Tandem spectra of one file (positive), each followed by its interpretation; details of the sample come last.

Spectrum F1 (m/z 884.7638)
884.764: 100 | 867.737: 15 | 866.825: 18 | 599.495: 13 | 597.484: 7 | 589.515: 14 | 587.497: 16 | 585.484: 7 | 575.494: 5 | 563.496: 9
Ion formula C56H102NO6+; adduct and structure open. RT 10.2 min.

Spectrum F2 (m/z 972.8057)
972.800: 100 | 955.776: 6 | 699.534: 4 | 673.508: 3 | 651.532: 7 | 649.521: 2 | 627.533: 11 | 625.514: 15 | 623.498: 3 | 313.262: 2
Ion formula C63H106NO6+; adduct and structure open. Likely class: Glycerolipids. RT 10.3 min.
Peak formulas, by exact mass: m/z 972.800 precursor | m/z 955.776 C63H103O6+ loss of NH3 | m/z 699.534 C47H71O4+ | m/z 651.532 C43H71O4+ | m/z 649.521 C43H69O4+ | m/z 627.533 C41H71O4+

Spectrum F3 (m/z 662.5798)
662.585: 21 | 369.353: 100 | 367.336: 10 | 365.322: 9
A weak lead: CE 18:4, C45H72O2, [M+NH4]+. RT 10.4 min.
Peak formulas, by exact mass: m/z 662.585 precursor | m/z 369.353 C27H45+ | m/z 367.336 C27H43+ | m/z 365.322 C27H41+

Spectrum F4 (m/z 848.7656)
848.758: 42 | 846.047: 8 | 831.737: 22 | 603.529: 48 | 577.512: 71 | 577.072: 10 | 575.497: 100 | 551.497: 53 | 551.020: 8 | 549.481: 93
Ion formula C53H102NO6+; adduct and structure open. RT 10.4 min.

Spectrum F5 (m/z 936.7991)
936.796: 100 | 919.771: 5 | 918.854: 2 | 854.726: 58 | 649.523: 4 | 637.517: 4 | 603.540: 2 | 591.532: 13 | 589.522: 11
Ion formula C60H106NO6+; adduct and structure open. Likely class: Glycerolipids. This scan alone may not settle the call. RT 10.4 min.
Peak formulas, by exact mass: m/z 936.796 precursor | m/z 919.771 C60H103O6+ loss of NH3 | m/z 854.726 C54H96NO6+ loss of C6H10 | m/z 649.523 C43H69O4+ | m/z 637.517 C42H69O4+ | m/z 591.532 C38H71O4+ | m/z 589.522 C38H69O4+

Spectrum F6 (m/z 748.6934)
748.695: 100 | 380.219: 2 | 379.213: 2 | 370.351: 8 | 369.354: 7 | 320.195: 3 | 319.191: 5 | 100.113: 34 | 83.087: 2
Best ion formula, uncertain: C51H90NO2+. RT 10.8 min.
Peak formulas, by exact mass: m/z 748.695 precursor | m/z 369.354 C27H45+ | m/z 83.087 C6H11+

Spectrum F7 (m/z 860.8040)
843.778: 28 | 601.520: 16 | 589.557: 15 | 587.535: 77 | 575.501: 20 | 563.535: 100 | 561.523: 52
Ion formula C55H106NO5+; adduct and structure open. RT 10.8 min.

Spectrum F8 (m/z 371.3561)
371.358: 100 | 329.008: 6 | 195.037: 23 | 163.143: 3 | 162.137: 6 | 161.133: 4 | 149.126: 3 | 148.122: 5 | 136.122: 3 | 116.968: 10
Fragments with one fitting formula: 163.143 C7H19N2O2+, 161.133 C12H17+. RT 11.1 min.

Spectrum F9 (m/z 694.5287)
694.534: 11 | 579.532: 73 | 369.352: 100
A weak lead: PA 34:0, C37H73O8P, [M+NH4]+. RT 11.1 min.
Peak formulas, by exact mass: m/z 694.534 precursor | m/z 369.352 C27H45+

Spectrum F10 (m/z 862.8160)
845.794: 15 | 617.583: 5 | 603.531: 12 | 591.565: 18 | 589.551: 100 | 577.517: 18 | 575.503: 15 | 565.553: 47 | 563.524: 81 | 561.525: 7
Ion formula C55H108NO5+; adduct and structure open. RT 11.1 min.
Peak formulas, by exact mass: m/z 845.794 C55H105O5+ loss of NH3 | m/z 617.583 C41H77O3+ | m/z 577.517 C37H69O4+ | m/z 565.553 C37H73O3+ | m/z 561.525 C37H69O3+

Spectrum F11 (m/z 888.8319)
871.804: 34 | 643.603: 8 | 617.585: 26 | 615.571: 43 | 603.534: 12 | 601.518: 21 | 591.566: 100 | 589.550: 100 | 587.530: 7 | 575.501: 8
Ion formula C57H110NO5+; adduct and structure open. RT 11.1 min.

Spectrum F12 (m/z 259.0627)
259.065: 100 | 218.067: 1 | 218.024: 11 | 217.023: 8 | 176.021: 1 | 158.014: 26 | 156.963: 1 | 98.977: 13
Probably not a sample metabolite as such: iron adduct ion, FeC13H17NO+. RT 11.1 min.

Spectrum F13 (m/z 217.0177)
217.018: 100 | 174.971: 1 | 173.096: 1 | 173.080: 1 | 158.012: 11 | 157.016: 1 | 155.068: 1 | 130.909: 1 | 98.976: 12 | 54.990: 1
Probably not a sample metabolite as such: iron adduct ion, FeC10H11NO+. RT 11.1 min.

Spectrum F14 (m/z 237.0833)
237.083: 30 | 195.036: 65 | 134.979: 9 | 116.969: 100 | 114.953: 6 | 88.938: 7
Probably not a sample metabolite as such: calcium adduct ion, CaC8H21O3S+. RT 11.1 min.

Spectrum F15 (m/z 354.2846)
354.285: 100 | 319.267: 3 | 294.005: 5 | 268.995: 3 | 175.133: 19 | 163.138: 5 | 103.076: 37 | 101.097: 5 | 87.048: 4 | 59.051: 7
Best ion formula, uncertain: C17H40NO6+. RT 11.2 min.
Structure candidates for C17H36O6 [M+NH4]+, most likely first: 0.15 CCCCOCCOCCOCCCCOCCOCCOC (in silico) | 0.03 CCCCOCCOCCOCOCCOCCOCCCC | 0.82 other
Peak formulas, by exact mass: m/z 354.285 precursor | m/z 175.133 C9H19O3+ loss of C8H21NO3 | m/z 103.076 C5H11O2+ | m/z 101.097 C6H13O+

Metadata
Source: Homo sapiens
Study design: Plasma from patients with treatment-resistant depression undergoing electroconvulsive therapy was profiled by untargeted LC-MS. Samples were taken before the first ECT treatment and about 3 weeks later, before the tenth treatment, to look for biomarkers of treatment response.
Sample: treatment: electroconvulsive therapy; time: baseline before first ECT; material: blood plasma; method: QTOF positive mode; clinical group: treatment-resistant depression
Study: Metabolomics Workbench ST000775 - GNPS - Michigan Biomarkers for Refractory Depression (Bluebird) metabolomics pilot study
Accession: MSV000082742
